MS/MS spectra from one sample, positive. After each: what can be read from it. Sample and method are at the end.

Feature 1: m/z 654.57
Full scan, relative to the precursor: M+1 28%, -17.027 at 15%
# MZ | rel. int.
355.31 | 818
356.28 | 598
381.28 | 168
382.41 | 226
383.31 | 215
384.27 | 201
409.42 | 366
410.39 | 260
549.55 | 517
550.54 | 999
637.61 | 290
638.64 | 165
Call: Ion formula probably C39H76NO6+. (p = 0.62). tR 103.9 min. Collision energy 35.

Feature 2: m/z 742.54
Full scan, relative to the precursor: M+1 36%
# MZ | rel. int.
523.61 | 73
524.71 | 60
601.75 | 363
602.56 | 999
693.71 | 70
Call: Ion formula probably C41H77NO8P+. A better scan would help confirm this. tR 104.0 min. Collision energy 35.

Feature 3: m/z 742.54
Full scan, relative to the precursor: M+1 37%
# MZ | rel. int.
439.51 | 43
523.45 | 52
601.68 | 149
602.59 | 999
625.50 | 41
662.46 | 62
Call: Ion formula probably C41H77NO8P+. A better scan would help confirm this. tR 104.0 min. Collision energy 35.

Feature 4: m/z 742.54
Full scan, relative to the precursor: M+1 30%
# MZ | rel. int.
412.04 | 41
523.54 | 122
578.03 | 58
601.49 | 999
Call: Ion formula probably C41H77NO8P+. A better scan would help confirm this. tR 104.2 min. Collision energy 35.

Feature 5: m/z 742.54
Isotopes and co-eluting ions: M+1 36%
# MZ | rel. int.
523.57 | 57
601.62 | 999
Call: Ion formula probably C41H77NO8P+. A better scan would help confirm this. tR 104.2 min. Collision energy 35.

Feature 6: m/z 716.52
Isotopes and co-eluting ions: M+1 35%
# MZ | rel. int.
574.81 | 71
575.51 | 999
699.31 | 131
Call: Ion formula probably C39H75NO8P+. tR 104.2 min. Collision energy 35.

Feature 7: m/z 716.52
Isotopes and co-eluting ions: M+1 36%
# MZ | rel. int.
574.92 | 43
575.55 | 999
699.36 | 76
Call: Ion formula probably C39H75NO8P+. A better scan would help confirm this. tR 104.3 min. Collision energy 35.

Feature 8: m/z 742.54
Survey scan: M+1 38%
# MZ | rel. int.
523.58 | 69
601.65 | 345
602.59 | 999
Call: Ion formula probably C41H77NO8P+. A better scan would help confirm this. tR 104.4 min. Collision energy 35.

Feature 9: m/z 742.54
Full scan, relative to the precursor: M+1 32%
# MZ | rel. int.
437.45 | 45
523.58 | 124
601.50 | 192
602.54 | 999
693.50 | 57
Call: Ion formula probably C41H77NO8P+. A better scan would help confirm this. tR 104.4 min. Collision energy 35.

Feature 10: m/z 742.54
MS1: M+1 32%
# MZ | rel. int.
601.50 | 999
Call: Ion formula probably C41H77NO8P+. A better scan would help confirm this. (p = 0.70). tR 104.6 min. Collision energy 35.

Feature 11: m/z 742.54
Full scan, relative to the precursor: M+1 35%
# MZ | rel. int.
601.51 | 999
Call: Ion formula probably C41H77NO8P+. (p = 0.72). tR 104.6 min. Collision energy 35.

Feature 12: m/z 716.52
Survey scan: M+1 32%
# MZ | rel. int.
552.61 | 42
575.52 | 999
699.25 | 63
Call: Ion formula probably C39H75NO8P+. A better scan would help confirm this. tR 104.6 min. Collision energy 35.

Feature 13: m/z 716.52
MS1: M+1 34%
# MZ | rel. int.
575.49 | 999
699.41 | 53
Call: Ion formula probably C39H75NO8P+. A better scan would help confirm this. tR 104.7 min. Collision energy 35.

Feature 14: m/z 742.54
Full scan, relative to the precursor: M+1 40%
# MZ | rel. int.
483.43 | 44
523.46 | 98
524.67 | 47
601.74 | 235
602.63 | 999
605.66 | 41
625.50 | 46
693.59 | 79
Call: Ion formula probably C41H77NO8P+. A better scan would help confirm this. tR 104.7 min. Collision energy 35.

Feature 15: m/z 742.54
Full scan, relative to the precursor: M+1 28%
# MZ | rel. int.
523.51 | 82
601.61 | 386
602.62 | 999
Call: Ion formula probably C41H77NO8P+. A better scan would help confirm this. tR 104.8 min. Collision energy 35.

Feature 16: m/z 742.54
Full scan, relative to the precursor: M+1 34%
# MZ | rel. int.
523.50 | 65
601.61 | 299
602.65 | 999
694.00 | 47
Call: Ion formula probably C41H77NO8P+. A better scan would help confirm this. tR 104.8 min. Collision energy 35.

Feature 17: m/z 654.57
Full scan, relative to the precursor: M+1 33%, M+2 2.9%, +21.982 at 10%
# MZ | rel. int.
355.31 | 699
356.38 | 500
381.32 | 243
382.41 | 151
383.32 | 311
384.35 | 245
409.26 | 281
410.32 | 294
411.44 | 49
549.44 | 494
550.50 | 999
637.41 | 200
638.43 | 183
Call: Ion formula probably C39H76NO6+. tR 104.8 min. Collision energy 35.

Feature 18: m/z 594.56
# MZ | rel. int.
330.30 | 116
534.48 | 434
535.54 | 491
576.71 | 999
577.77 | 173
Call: Reads as inorganic or metal-containing ion. A better scan would help confirm this. (p = 0.78). tR 104.9 min. Collision energy 35.

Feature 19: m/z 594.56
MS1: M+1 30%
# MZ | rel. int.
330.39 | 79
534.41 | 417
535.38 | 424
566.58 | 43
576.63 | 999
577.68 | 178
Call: Reads as inorganic or metal-containing ion. A better scan would help confirm this. (p = 0.78). tR 104.9 min. Collision energy 35.

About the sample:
Listed for the study as a whole: food metagenome, blank sample
Acquired on: LTQ-FT (Thermo Fisher Scientific)
Sample: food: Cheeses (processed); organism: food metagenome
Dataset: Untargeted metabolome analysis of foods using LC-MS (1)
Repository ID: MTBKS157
